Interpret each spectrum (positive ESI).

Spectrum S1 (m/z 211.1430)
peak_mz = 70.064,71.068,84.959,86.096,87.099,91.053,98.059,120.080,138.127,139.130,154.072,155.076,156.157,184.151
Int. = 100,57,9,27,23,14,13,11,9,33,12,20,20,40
[M+H]+ of C11H18N2O2; probably Cyclo(proline-leucine), CC(C)CC1NC(=O)C2CCCN2C1=O or a near isomer. Much of the strong signal is not assigned to this ion. Observed at 592 s.

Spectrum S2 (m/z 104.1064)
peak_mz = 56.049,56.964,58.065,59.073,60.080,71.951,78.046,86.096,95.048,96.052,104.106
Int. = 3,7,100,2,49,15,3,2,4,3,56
label = -,-,C3H8N+ loss of C2H6O,-,C3H10N+ loss of C2H4O,-,-,-,-,-,C5H14NO+ (precursor)
[M]+ of C5H14NO; a weak lead is Choline, C[N+](C)(C)CCO or something close to it. Class: Organonitrogen compounds. Observed at 593 s.
Structure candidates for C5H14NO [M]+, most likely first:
Choline, C[N+](C)(C)CCO (0.45)
something else (0.55)

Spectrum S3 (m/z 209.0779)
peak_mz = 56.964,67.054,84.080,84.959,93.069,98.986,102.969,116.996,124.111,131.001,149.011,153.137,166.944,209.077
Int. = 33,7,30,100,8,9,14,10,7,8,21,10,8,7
Low-mass fragments fit 93.069 C7H9+, 67.054 C5H7+. Observed at 594 s.

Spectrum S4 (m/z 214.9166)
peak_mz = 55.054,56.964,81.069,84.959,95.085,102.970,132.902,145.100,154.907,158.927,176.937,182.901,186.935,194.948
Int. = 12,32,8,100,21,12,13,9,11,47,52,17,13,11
Likely inorganic or metal-containing ion. Observed at 596 s.

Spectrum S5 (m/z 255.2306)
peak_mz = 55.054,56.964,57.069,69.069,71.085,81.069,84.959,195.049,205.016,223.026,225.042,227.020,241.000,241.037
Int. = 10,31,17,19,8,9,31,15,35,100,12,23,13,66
Ion C16H31O2+, likely [M+H]+ of C16H30O2; structure open. Much of the strong signal is not assigned to this ion. Observed at 600 s.

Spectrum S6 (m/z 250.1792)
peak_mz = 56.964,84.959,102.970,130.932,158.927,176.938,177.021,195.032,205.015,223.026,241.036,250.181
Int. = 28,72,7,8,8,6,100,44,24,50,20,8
Best ion formula, uncertain: C15H24NO2+. Much of the strong signal is not assigned to this ion. Observed at 601 s.

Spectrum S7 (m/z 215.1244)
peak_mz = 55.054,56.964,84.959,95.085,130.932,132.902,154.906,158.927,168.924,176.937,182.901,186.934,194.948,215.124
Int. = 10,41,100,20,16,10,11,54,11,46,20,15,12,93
Unassigned. Observed at 604 s.

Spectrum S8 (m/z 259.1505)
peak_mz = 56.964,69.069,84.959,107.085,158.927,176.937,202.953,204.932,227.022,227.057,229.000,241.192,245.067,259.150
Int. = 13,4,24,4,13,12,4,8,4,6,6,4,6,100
Low-mass fragments fit 107.085 C8H11+, 69.069 C5H9+. Observed at 604 s.

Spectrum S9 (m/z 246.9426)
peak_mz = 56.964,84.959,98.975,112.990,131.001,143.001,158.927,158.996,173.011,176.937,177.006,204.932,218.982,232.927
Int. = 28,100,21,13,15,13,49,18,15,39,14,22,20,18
Likely inorganic or metal-containing ion. Observed at 606 s.

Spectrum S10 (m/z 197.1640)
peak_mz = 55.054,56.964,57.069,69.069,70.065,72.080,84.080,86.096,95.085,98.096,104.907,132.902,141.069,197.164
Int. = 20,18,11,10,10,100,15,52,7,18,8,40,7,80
label = C4H7+,-,C4H9+,C5H9+,C4H8N+,C4H10N+,C5H10N+,C5H12N+,C7H11+,C6H12N+ loss of C5H9NO,-,-,-,C11H21N2O+ (precursor)
Best ion formula, uncertain: C11H21N2O+. The call may need more than this one scan. Observed at 609 s.

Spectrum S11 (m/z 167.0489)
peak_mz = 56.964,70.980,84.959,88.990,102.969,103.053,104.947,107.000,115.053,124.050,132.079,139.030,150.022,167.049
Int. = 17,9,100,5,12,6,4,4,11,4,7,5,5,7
Composition C12H7O+; not identified further. May be an in-source fragment. Much of the strong signal is not assigned to this ion. Observed at 610 s.

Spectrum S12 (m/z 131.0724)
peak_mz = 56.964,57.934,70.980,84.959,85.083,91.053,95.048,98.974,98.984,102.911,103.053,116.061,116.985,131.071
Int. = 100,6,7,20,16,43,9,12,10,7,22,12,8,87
Low-mass fragments fit 103.053 C8H7+, 91.053 C7H7+. Observed at 610 s.

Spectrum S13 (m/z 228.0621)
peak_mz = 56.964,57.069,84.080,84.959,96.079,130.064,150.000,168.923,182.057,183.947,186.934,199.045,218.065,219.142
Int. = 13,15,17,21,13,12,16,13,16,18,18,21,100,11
Composition C11H11NNaO3+; not identified further. Another ion of the same compound would help confirm this. Observed at 616 s.

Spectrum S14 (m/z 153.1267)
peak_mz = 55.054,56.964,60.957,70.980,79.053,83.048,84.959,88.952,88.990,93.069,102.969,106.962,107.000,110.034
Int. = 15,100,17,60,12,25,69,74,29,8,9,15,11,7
Ion C10H17O+, likely [M+H]+ of C10H16O; structure open. Much of the strong signal is not assigned to this ion. Observed at 621 s.

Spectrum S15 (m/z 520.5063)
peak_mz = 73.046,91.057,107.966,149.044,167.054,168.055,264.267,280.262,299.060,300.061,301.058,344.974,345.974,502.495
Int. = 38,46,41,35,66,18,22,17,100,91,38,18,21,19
Best ion formula, uncertain: C34H66NO2+. This scan alone may not settle the call. Much of the strong signal is not assigned to this ion. Observed at 629 s.

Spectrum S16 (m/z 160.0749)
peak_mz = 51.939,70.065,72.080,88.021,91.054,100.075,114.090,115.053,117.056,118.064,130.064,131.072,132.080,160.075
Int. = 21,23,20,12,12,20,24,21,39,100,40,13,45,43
label = -,-,-,-,C7H7+ loss of C3H3NO,-,-,C9H7+ loss of CH3NO,C8H7N+•,C8H8N+ loss of C2H2O,C9H8N+ loss of CH2O,C9H9N+•,C9H10N+ loss of CO,C10H10NO+ (precursor)
[M+H]+ of C10H9NO; a weak lead is Indole-3-acetaldehyde, O=CCc1c[nH]c2ccccc12 or something close to it. Class: Indoles and derivatives. Observed at 630 s.
Structure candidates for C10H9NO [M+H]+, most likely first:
Indole-3-acetaldehyde, O=CCc1c[nH]c2ccccc12 (0.18)
something else (0.82)

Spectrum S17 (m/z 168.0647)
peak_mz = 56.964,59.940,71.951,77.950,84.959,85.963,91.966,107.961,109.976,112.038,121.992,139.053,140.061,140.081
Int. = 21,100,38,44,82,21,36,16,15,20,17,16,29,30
Low-mass fragments fit 112.038 C5H6NO2+. Observed at 630 s.

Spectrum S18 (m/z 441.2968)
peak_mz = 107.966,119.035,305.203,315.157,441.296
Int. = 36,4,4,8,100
Best ion formula, uncertain: C26H42NaO4+. This scan alone may not settle the call. Observed at 631 s.

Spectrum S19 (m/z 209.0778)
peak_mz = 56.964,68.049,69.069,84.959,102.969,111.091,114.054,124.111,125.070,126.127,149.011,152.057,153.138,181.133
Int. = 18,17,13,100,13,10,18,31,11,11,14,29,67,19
Low-mass fragments fit 114.054 C5H8NO2+, 69.069 C5H9+, 68.049 C4H6N+. Observed at 632 s.

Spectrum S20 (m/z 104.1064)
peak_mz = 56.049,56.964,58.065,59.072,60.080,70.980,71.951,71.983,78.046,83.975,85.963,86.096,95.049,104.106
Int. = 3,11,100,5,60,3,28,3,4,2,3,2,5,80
label = -,-,C3H8N+ loss of C2H6O,-,C3H10N+ loss of C2H4O,-,-,-,-,-,-,-,-,C5H14NO+ (precursor)
[M]+ of C5H14NO; a weak lead is Choline, C[N+](C)(C)CCO or something close to it. Class: Organonitrogen compounds. Observed at 639 s.
Structure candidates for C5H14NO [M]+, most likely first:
Choline, C[N+](C)(C)CCO (0.45)
something else (0.55)

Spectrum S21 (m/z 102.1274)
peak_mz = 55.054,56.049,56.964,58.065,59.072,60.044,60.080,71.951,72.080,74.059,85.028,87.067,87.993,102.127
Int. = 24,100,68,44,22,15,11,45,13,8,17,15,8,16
Best ion formula, uncertain: C6H16N+. Observed at 644 s.

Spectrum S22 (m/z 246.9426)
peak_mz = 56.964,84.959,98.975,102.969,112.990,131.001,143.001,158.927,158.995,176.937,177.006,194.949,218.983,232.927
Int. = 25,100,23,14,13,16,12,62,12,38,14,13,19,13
Likely inorganic or metal-containing ion. Observed at 647 s.

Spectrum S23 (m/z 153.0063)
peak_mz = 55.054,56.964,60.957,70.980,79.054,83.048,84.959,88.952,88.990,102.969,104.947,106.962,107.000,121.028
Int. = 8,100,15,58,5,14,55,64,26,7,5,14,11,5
Mass differences fit CH2O2 to 107.000, CH2O2 + H2O to 88.990. Observed at 648 s.

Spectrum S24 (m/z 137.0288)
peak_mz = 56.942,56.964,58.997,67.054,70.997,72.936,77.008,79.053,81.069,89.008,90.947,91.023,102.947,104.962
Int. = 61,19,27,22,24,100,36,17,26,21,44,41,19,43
Mass differences fit CH2O2 to 91.023, C2H4O2 to 77.008. Observed at 648 s.

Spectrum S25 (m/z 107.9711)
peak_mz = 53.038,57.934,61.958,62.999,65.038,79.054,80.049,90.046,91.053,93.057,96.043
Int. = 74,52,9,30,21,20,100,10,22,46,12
Not annotated. Observed at 651 s.

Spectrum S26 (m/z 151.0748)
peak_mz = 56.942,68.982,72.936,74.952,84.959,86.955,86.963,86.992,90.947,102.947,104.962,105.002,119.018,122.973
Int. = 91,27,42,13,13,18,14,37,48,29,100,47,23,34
Best ion formula, uncertain: C9H11O2+. The call may need more than this one scan. Much of the strong signal is not assigned to this ion. Observed at 653 s.

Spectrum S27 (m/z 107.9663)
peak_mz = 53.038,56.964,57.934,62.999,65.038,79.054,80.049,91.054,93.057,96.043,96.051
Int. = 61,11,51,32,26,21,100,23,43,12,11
No annotation. Observed at 655 s.

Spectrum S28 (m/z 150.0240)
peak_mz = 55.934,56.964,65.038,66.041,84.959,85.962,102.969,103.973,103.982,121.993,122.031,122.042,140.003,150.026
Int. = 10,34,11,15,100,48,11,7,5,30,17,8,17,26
Mass differences fit C2H4 to 121.993. Observed at 657 s.

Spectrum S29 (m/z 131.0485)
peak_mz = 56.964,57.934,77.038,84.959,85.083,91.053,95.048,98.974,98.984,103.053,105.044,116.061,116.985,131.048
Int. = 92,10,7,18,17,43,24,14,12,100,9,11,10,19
Composition C9H7O+; not identified further. Observed at 662 s.

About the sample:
Species: Homo sapiens
MS platform: Orbitrap Fusion Lumos
Material: plasma (NIST SRM 1950)
Extract: cold ethanol protein precipitation
Method: C18 HSS T3, positive mode
Data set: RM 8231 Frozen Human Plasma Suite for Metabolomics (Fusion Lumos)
